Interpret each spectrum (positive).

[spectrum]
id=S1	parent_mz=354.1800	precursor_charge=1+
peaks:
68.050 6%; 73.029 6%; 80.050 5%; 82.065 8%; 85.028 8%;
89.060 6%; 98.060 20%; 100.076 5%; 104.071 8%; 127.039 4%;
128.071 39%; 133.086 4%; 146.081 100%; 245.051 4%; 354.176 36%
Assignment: Small ions: 146.081 C6H12NO3+, 128.071 C6H10NO2+, 104.071 C4H10NO2+, 100.076 C5H10NO+, 98.060 C5H8NO+, 89.060 C4H9O2+, 85.028 C4H5O2+, 82.065 C5H8N+, 73.029 C3H5O2+, 68.050 C4H6N+. Candidate ion formulas, none certain: C20H24N3O3+ 0.09. Elutes at 0.6 min.

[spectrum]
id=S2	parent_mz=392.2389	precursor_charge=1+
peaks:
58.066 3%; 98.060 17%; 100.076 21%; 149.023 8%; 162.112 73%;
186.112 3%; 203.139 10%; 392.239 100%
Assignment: Small ions: 100.076 C5H10NO+, 98.060 C5H8NO+. Candidate ion formulas, none certain: C17H34N3O7+ 0.35. Elutes at 0.5 min.

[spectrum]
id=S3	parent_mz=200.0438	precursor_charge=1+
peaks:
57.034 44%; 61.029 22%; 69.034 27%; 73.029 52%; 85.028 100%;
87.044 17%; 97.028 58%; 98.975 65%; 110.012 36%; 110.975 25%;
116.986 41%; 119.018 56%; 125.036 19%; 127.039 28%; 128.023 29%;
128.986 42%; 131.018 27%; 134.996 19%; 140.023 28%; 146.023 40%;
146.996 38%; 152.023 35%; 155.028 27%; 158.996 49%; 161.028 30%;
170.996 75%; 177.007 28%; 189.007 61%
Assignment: Reads as calcium adduct ion (CaC4H13N2O3Na+). Elutes at 0.4 min.

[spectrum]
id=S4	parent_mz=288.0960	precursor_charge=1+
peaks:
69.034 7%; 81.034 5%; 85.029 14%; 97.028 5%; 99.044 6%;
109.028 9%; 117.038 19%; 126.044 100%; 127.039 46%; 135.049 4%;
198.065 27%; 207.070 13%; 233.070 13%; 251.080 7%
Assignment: Precursor loses C6H10O5 to 126.044. Small ions: 109.028 C6H5O2+, 85.029 C4H5O2+, 81.034 C5H5O+, 69.034 C4H5O+. Elutes at 0.6 min.

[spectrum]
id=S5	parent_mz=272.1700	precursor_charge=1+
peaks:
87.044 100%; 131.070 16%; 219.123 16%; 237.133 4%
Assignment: Likely formula C10H22O7 ([M+NH4]+, ion C10H26NO7+). Elutes at 0.6 min.
Annotated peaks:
- 87.044 = C4H7O2+
- 131.070 = C6H11O3+
- 219.123 = C10H19O5+ loss of 2 H2O + NH3
- 237.133 = C10H21O6+ loss of H2O + NH3

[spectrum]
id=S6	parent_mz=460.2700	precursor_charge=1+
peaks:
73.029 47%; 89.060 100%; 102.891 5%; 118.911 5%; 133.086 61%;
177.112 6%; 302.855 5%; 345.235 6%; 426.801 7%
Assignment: Small ions: 89.060 C4H9O2+, 73.029 C3H5O2+. Candidate ion formulas, none certain: C26H38NO6+ 0.41. Elutes at 0.2 min.

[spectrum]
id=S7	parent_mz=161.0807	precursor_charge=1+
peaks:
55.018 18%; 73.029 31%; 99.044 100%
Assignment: Likely formula C7H12O4 ([M+H]+, ion C7H13O4+). Elutes at 0.5 min.
Annotated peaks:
- 55.018 = C3H3O+
- 73.029 = C3H5O2+ loss of C4H8O2
- 99.044 = C5H7O2+ loss of C2H6O2

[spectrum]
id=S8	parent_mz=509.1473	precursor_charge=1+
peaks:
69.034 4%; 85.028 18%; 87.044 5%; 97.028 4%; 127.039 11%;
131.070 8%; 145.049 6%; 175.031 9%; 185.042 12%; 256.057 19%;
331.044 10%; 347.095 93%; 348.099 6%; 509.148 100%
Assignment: Likely formula C18H30O15 ([M+Na]+, ion C18H30NaO15+). Elutes at 0.4 min.
Annotated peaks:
- 69.034 = C4H5O+
- 85.028 = C4H5O2+
- 87.044 = C4H7O2+
- 97.028 = C5H5O2+
- 127.039 = C6H7O3+
- 131.070 = C6H11O3+
- 145.049 = C6H9O4+
- 185.042 = C6H10NaO5+
- 256.057 = C11H12O7+•
- 347.095 = C12H20NaO10+
- 509.148 = precursor

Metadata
Source given for the study: environmental samples
Instrument: Q Exactive
Preparation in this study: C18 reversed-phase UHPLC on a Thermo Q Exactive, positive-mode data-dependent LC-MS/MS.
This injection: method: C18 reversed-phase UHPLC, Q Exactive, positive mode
Title: EMP 500 Metabolomics
Repository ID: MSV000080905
